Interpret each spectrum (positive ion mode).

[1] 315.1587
129.068	395
131.086	1168 "C10H11+ loss of C9H12O4"
133.063	445
135.051	382
144.071	418
145.067	782
146.064	409
171.080	1155 "C12H11O+ loss of C7H12O3"
173.060	597 "C11H9O2+ loss of C8H14O2"
185.135	440
187.075	9999 "C12H11O2+ loss of C7H12O2"
187.144	490
187.189	382
188.079	1329
198.141	454
199.073	1473
200.072	463
201.168	373
211.113	391
213.060	413
213.090	4555 "C14H13O2+ loss of C5H10O2"
214.090	845
228.157	373
231.108	499
251.165	377
254.056	849
296.281	382
299.064	696
Call: Ion C19H23O4+, likely [M+H]+ of C19H22O4; structure open. Estimated probability 0.83. Eluted at 281 s.

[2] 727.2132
127.040	1603
144.044	1161
201.163	544 "C15H21+"
287.053	9999 "C15H11O6+"
288.059	1632
289.067	1117
320.031	809
364.182	1132
375.068	1250
389.724	603
417.008	956
424.160	1323
425.063	662
441.183	1117
457.174	926 "C21H29O11+"
459.809	529
468.960	573
480.213	735
493.173	750
529.146	1030 "C30H25O9+ loss of C2H14O10"
542.000	809
571.975	573
572.824	603
582.026	618
603.008	529
645.476	1396
688.289	868
698.039	647
Call: Tentative composition C32H39O19+. Class: Flavonoids. Estimated probability 0.50. Eluted at 187 s.

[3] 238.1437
108.079	346
109.062	721
116.052	334
119.057	375
119.082	509
123.113	567
135.102	534 "C6H15O3+ loss of C7H5N"
136.112	1897 "C9H14N+ loss of C4H6O3"
137.119	926
147.999	309
149.084	271
150.129	392
151.084	208
152.116	459
162.090	413 "C10H12NO+ loss of C3H8O2"
166.083	204
178.090	396
178.121	9999 "C11H16NO+ loss of C2H4O2"
179.126	1368
192.133	267
194.998	221
209.101	384
238.142	676 "precursor"
Call: Ion C13H20NO3+, likely [M+H]+ of C13H19NO3; structure open. A better scan would help confirm this. Estimated probability 0.83. Eluted at 278 s.

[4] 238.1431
96.068	238
107.123	389
108.080	271
109.065	858 "C7H9O+ loss of C6H11NO2"
109.093	191
119.081	389
123.070	323
135.105	422
136.111	1709 "C9H14N+ loss of C4H6O3"
136.143	290
137.058	128
137.115	803
139.111	176
148.074	1218 "C9H10NO+ loss of C4H10O2"
149.083	480
150.127	238
163.105	422
167.084	378
170.006	293
178.121	9999 "C11H16NO+ loss of C2H4O2"
179.122	737
187.076	180
192.172	253
196.142	191
238.145	1107 "precursor"
Call: Ion C13H20NO3+, likely [M+H]+ of C13H19NO3; structure open. Estimated probability 0.83. Eluted at 281 s.

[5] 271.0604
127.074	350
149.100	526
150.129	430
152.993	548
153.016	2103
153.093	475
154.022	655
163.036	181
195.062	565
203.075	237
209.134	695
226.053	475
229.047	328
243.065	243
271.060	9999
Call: Composition C15H11O5+; not identified further. Eluted at 251 s.

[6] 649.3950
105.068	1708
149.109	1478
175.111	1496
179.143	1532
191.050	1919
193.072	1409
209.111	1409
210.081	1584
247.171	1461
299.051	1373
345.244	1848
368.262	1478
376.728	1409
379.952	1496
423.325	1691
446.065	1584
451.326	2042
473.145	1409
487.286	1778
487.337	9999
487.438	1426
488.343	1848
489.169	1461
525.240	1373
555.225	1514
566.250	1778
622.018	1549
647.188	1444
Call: Tentative composition C36H57O10+. A better scan would help confirm this. Much of the strong signal is not assigned to this ion. Eluted at 264 s.

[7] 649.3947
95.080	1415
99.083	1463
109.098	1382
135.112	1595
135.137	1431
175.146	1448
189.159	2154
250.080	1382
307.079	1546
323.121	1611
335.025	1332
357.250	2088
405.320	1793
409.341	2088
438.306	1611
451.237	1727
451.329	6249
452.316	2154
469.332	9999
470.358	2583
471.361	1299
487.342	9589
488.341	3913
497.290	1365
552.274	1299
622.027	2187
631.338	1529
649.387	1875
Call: Tentative composition C36H57O10+. Eluted at 269 s.

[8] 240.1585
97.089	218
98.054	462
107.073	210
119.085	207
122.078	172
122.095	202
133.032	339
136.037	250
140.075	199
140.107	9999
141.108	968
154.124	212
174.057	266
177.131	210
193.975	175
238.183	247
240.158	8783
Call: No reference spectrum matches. Tentative formulas, best first: C13H22NO3+ (score 0.56, explains 50%). Eluted at 167 s.

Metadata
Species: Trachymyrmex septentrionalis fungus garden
Acquired on: maXis
Sample metadata: method: reverse phase C18, ESI positive, maXis Q-TOF; material: fungus garden; latitude and longitude as deposited: 34.41 N, 78.98 W; extract: dichloromethane-methanol 2:1
Data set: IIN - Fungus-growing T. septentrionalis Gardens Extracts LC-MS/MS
Tags: Trachymyrmex septentrionalis, Fungus-growing ants
